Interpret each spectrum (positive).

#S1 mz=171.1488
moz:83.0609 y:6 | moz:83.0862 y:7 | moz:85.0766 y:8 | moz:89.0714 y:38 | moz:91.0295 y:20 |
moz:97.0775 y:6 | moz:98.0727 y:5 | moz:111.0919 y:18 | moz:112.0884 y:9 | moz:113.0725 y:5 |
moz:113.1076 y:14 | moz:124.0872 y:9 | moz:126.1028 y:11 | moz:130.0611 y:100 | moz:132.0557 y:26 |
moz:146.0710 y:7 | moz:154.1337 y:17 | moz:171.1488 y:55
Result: Tentative composition C9H19N2O+. A better scan would help confirm this. Elutes at 434 s.

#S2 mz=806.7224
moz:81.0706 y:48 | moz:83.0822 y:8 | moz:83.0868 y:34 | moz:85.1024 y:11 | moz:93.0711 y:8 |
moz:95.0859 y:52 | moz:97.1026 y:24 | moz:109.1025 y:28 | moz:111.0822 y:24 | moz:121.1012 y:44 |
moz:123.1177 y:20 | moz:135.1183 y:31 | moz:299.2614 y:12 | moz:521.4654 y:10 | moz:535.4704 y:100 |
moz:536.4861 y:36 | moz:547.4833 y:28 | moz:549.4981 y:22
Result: Tentative composition C50H96NO6+. Another ion of the same compound would help confirm this. Confidence 0.71. Elutes at 440 s.
Peaks: 81.0706 C6H9+; 95.0859 C7H11+; 123.1177 C9H15+; 299.2614 C21H33N+•; 535.4704 C34H63O4+

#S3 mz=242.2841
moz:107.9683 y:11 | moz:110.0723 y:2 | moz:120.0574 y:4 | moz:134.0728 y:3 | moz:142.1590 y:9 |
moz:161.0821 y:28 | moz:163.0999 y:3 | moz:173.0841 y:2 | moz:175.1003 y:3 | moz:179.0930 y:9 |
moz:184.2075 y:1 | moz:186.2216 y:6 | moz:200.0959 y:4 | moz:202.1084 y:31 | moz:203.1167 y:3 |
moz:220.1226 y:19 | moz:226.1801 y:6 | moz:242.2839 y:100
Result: Tentative composition C16H36N+. Elutes at 437 s.

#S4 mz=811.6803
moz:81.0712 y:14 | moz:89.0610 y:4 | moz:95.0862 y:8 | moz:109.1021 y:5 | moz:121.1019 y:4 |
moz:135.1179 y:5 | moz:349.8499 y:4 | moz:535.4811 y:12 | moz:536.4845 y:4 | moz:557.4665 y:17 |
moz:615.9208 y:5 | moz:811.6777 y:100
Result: Tentative composition C50H92NaO6+. Elutes at 438 s.

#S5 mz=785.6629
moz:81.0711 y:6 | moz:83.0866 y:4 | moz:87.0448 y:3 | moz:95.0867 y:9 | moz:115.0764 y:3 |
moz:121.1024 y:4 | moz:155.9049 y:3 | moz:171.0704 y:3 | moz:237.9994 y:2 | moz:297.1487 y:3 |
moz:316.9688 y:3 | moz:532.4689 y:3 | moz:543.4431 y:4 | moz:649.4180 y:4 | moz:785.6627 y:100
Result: Tentative composition C50H89O6+. A better scan would help confirm this. Elutes at 435 s.

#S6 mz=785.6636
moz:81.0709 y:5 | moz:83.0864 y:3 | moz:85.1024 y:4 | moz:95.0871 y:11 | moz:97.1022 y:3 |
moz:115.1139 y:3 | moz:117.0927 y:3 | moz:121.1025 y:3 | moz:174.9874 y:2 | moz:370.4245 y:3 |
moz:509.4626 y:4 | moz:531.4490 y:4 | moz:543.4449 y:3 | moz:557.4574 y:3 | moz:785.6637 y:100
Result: Tentative composition C50H89O6+. A better scan would help confirm this. Elutes at 440 s.

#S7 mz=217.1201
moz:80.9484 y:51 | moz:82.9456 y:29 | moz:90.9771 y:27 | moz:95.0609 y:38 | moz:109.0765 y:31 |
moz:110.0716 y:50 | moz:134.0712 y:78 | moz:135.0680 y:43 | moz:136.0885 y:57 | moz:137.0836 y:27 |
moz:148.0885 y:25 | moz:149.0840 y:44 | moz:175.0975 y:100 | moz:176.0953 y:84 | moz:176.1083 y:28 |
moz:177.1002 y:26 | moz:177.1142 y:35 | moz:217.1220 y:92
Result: Low-mass fragments fit 134.0712 C7H8N3+, 109.0765 C6H9N2+, 95.0609 C5H7N2+. Formula: undetermined. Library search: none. Elutes at 437 s.

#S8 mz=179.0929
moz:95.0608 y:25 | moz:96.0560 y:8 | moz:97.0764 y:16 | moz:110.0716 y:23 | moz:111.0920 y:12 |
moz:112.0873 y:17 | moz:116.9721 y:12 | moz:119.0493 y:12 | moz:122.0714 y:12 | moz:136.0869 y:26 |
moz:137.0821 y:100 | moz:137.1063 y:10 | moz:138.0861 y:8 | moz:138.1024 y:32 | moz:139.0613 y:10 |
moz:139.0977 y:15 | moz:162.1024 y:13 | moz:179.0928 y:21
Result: Likely formula C8H10N4O ([M+H]+, ion C8H11N4O+). Confidence 0.82. Elutes at 442 s.
Peaks: 95.0608 C5H7N2+ (loss of C3H4N2O); 96.0560 C4H6N3+ (loss of C4H5NO); 97.0764 C5H9N2+ (loss of C3H2N2O); 110.0716 C5H8N3+ (loss of C3H3NO); 111.0920 C6H11N2+ (loss of C2N2O); 112.0873 C5H10N3+ (loss of C3HNO); 122.0714 C6H8N3+ (loss of C2H3NO); 136.0869 C7H10N3+ (loss of HNCO); 137.0821 C6H9N4+ (loss of C2H2O); 139.0613 C5H7N4O+ (loss of C3H4); 179.0928 C8H11N4O+ (precursor)

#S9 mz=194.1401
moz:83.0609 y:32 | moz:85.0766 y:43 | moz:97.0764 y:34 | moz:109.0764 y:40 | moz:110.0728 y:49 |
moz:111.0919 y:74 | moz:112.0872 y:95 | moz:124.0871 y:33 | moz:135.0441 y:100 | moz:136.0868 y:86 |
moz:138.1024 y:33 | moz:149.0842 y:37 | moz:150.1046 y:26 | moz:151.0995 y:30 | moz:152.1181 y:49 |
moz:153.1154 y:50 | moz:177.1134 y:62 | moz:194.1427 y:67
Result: Composition C9H16N5+; not identified further. Elutes at 441 s.

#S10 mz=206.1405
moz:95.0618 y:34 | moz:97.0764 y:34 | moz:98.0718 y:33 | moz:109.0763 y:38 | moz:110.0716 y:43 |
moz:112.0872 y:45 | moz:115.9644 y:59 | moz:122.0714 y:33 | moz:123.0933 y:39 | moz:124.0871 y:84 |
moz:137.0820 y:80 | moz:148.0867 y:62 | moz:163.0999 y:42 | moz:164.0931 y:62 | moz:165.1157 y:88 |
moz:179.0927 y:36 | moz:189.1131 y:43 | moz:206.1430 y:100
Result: Neutral losses: NH3 to 189.1131, C3H6 to 164.0931. Low-mass fragments fit 164.0931 C7H10N5+, 148.0867 C8H10N3+, 124.0871 C6H10N3+, 122.0714 C6H8N3+, 109.0763 C6H9N2+, 97.0764 C5H9N2+. Formula: undetermined. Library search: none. Elutes at 441 s.

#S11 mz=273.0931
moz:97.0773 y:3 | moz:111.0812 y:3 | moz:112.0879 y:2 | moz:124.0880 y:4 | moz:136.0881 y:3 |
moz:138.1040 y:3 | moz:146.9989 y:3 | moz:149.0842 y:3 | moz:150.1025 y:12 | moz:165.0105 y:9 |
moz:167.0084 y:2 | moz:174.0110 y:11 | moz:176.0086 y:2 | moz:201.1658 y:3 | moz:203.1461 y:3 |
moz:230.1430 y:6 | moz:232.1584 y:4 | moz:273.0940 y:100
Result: Formula: undetermined. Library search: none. Elutes at 440 s.

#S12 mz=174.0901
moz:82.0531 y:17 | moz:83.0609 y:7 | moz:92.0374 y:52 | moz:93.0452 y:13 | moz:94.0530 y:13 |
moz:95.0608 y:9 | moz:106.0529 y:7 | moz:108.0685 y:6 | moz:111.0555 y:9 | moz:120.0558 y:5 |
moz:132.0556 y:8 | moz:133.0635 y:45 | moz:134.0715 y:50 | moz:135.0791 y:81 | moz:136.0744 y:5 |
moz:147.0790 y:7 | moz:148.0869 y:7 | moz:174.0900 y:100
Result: Low-mass fragments fit 134.0715 C7H8N3+, 132.0556 C7H6N3+, 120.0558 C6H6N3+. Formula: undetermined. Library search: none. Elutes at 439 s.

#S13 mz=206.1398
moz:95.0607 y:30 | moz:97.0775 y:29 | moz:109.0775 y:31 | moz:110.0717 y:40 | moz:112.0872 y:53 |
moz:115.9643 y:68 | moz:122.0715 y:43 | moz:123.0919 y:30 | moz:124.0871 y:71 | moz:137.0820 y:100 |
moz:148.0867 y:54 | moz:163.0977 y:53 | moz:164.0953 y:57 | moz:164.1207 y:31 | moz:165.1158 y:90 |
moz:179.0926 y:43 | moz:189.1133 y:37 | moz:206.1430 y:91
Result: Neutral losses: NH3 to 189.1133. Low-mass fragments fit 148.0867 C8H10N3+, 124.0871 C6H10N3+, 95.0607 C5H7N2+. Formula: undetermined. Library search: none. Elutes at 434 s.

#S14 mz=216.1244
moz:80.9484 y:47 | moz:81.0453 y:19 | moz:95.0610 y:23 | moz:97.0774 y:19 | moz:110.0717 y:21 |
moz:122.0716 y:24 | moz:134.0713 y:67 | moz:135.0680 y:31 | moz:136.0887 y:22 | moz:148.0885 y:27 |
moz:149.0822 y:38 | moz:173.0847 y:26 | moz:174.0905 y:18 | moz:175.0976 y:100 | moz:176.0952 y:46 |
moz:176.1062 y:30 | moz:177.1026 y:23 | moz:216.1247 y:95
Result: Composition C11H14N5+; not identified further. A better scan would help confirm this. Elutes at 438 s.

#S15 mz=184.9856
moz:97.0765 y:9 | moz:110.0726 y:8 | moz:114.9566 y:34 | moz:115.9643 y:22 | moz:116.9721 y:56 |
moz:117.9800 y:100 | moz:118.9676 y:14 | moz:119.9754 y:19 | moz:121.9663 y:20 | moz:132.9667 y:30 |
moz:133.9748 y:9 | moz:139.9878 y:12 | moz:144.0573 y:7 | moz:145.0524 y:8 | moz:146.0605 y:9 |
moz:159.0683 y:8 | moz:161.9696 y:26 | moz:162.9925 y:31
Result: Reads as inorganic or metal-containing ion. Confidence 0.80. Elutes at 437 s.

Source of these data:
Listed for the study as a whole: Homo sapiens, environmental samples
Acquired on: Orbitrap (Q-Exactive)
Preparation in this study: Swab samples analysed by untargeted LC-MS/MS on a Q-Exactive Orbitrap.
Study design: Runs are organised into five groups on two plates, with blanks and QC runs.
Material: swab
Accession: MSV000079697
